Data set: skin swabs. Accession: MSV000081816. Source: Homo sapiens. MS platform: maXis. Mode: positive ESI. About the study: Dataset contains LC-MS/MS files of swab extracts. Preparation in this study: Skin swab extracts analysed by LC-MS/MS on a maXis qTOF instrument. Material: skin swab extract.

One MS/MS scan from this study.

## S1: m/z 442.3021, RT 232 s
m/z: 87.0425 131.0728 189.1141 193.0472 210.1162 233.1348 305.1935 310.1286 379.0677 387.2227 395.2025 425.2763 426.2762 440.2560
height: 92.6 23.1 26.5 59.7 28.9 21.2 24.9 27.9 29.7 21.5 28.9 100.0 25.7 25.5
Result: Ranked ion formulas (unconfirmed): C26H40N3O3+ 0.13. Losses from the precursor: NH3 to 425.2763. Small ions: 87.0425 C4H7O2+.
